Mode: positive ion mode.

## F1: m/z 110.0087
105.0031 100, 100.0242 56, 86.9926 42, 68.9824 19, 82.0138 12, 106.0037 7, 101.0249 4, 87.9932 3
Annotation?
Likely magnesium adduct ion: MgC3H4NO2+. Confidence 0.96. RT = 13 s

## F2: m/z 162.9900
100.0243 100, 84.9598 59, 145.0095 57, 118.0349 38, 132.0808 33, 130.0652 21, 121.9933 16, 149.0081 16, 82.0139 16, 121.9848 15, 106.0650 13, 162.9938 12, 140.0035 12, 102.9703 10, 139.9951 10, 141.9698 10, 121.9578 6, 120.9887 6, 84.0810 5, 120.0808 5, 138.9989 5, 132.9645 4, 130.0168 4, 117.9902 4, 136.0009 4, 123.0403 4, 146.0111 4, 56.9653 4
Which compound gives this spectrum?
No confident match or formula. RT = 16 s

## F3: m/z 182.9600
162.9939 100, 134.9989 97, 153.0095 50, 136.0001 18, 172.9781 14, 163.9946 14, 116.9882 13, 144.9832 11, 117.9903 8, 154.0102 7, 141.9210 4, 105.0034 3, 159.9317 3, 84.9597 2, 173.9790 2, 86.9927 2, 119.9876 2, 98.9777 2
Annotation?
Likely calcium adduct ion: CaC6H2NO2Na+. Confidence 0.59. RT = 15 s

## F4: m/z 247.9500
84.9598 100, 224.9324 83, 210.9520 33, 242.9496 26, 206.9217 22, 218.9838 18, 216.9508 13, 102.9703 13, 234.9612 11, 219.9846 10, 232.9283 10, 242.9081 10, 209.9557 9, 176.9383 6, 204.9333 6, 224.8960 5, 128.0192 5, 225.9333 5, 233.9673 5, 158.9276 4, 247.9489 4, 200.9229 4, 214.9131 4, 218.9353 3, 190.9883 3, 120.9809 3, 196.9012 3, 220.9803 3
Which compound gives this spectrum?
Likely inorganic or metal-containing ion. Confidence 0.80. RT = 16 s

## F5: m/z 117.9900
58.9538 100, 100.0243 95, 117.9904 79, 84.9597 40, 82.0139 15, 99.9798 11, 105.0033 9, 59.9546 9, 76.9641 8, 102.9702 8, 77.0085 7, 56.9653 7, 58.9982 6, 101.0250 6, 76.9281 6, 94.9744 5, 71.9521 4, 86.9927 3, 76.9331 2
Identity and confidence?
Likely magnesium adduct ion: MgC2H5NOCl+. Confidence 0.66. RT = 16 s

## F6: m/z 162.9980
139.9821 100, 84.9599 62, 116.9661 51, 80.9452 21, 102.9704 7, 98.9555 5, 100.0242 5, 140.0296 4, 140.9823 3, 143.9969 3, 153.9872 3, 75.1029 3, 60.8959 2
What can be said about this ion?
Likely inorganic or metal-containing ion. A better scan would help confirm this. Confidence 0.78. RT = 4 s

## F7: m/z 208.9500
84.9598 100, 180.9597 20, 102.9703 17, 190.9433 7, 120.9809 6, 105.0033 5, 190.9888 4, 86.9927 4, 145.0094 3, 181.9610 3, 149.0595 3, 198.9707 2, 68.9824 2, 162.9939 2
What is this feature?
Likely inorganic or metal-containing ion. Confidence 0.80. RT = 15 s

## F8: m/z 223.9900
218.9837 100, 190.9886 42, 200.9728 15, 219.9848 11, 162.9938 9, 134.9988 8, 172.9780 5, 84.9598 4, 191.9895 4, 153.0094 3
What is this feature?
Likely metal adduct ion. Confidence 0.58. RT = 14 s

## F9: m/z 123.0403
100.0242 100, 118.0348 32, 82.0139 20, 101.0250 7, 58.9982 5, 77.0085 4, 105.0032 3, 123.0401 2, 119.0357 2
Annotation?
Likely magnesium adduct ion: MgC4H7N2O+. Confidence 0.89. RT = 13 s

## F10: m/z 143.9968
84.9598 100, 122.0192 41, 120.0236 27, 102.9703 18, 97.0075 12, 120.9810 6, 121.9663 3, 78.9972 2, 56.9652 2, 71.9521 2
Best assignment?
Likely inorganic or metal-containing ion. A better scan would help confirm this. Confidence 0.78. RT = 4 s

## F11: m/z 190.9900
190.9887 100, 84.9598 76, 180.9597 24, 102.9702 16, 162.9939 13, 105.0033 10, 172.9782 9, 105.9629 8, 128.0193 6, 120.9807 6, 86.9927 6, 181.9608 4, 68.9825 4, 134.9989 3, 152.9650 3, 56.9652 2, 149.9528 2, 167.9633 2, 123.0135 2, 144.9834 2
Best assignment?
Neutral losses: H2O to 172.9782, CO to 162.9939. RT = 15 s

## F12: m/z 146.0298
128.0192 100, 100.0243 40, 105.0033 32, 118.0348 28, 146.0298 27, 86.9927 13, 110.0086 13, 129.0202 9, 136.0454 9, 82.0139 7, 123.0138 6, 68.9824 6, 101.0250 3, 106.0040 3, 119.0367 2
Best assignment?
Likely magnesium adduct ion: MgC3H8NO4+. Confidence 0.95. RT = 14 s

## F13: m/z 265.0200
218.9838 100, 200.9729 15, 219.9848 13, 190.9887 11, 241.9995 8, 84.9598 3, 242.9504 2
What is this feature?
Likely inorganic or metal-containing ion. Confidence 0.80. RT = 15 s

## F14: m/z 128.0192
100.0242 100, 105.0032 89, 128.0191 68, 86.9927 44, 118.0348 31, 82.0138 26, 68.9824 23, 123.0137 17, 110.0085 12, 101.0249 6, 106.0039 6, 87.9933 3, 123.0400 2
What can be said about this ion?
Likely magnesium adduct ion: MgC3H6NO3+. Confidence 0.73. RT = 13 s

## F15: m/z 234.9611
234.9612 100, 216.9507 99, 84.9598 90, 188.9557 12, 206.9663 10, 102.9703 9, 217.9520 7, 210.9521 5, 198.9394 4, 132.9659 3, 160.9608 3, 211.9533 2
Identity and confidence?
Likely inorganic or metal-containing ion. Confidence 0.80. RT = 14 s

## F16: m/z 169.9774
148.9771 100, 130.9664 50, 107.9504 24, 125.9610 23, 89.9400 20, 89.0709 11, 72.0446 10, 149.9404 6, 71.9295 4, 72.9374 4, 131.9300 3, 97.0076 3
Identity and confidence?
Likely inorganic or metal-containing ion. Confidence 0.80. RT = 4 s

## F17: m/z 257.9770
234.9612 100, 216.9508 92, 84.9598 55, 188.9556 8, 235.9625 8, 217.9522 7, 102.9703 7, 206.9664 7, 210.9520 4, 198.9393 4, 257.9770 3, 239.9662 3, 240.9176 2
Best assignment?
Likely inorganic or metal-containing ion. Confidence 0.80. RT = 14 s

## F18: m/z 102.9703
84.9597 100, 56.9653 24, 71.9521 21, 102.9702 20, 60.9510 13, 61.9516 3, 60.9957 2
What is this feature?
Neutral losses: H2O to 84.9597, CH2O2 to 56.9653. RT = 17 s

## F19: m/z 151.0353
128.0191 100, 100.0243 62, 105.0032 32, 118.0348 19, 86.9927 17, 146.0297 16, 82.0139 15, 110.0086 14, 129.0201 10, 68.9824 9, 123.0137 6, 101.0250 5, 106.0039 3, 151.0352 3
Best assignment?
Likely magnesium adduct ion: MgC5H7N2O2+. Confidence 0.79. RT = 13 s

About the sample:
Source given for the study: C57BL/6N
Instrument: Q Exactive
Extract: methanol-water (1:1)
Method: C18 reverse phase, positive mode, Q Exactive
Time: post stress
Latitude and longitude as deposited: 42.06 N, 87.67 W
Material: drinking water
Study: ONR Primary - Stool
